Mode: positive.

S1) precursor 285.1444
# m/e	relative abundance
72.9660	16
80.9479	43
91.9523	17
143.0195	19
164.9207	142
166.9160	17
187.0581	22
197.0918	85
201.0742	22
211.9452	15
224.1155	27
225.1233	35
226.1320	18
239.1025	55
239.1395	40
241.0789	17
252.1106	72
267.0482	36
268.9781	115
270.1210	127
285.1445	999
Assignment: Best ion formula, uncertain: C13H21N2O5+. Retention 5.7 min.

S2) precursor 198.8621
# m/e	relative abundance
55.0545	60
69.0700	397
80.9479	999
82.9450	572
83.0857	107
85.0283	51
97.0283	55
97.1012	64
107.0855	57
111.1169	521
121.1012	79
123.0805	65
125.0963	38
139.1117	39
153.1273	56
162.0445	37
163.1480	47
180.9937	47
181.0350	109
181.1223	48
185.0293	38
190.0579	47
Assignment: Formula: undetermined. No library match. Retention 5.7 min.

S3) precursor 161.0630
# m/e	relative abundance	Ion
55.0545	16
59.0493	22	C3H7O+ (C4H6OS lost)
61.0109	75	C2H5S+ (C5H8O2 lost)
71.0492	109	C4H7O+ (C3H6OS lost)
83.0491	14
84.0444	15
84.0808	27
85.0284	24	C4H5O2+ (C3H8S lost)
87.0442	61	C4H7O2+ (C3H6S lost)
99.0441	511	C5H7O2+ (C2H6S lost)
101.0597	90	C5H9O2+ (C2H4S lost)
117.0698	16
119.0192	29
119.0857	25
129.0546	51
133.0347	22
133.0649	64
143.0190	19
144.0656	34
144.1020	37
151.0452	16
161.0632	999	C7H13O2S+ (precursor)
Assignment: Best ion formula, uncertain: C7H13O2S+. The call may need more than this one scan. (p = 0.70). Retention 5.7 min.

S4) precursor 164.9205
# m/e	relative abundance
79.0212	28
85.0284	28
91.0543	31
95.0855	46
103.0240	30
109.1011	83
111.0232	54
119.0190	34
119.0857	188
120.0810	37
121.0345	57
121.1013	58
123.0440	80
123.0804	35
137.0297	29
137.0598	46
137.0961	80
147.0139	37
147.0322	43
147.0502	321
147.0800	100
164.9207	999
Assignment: Formula: undetermined. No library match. Retention 5.7 min.

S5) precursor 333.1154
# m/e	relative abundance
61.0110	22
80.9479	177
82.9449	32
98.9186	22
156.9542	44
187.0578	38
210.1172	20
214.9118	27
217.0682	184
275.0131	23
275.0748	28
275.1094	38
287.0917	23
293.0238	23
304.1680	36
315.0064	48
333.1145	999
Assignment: Best ion formula, uncertain: C12H22NaO9+. Retention 5.7 min.

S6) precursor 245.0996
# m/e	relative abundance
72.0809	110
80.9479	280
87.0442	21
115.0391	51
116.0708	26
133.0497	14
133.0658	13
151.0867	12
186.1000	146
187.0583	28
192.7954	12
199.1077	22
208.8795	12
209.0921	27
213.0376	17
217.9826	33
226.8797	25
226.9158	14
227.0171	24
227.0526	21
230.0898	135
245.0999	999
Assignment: By mass alone: 133.0497 C5H9O4+, 116.0708 C5H10NO2+, 87.0442 C4H7O2+, 72.0809 C4H10N+. Formula: undetermined. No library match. Retention 5.7 min.

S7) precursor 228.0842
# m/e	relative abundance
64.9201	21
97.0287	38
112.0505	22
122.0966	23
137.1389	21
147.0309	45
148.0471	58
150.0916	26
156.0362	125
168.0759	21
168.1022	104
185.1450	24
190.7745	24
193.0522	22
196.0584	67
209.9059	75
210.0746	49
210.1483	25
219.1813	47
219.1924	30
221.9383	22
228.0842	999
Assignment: Best ion formula, uncertain: C8H15NNaO5+. The call may need more than this one scan. Retention 5.7 min.

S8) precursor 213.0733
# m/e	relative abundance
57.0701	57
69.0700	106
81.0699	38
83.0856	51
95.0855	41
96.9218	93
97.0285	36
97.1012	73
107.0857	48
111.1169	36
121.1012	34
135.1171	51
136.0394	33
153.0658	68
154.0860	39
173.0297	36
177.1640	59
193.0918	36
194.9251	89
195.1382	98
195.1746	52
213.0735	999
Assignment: By mass alone: 153.0658 C7H9N2O2+, 83.0856 C6H11+, 81.0699 C6H9+, 69.0700 C5H9+, 57.0701 C4H9+. Formula: undetermined. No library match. Retention 5.7 min.

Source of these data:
Listed for the study as a whole: Synechococcus, environmental samples
Acquired on: Q Exactive HF
Preparation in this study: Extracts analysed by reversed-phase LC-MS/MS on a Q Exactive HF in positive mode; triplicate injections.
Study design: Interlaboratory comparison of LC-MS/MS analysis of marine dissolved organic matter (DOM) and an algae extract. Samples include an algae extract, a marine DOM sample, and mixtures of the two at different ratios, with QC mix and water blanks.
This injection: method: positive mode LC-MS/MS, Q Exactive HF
Study: DOM Interlab-LCMS 2021 - Lab24
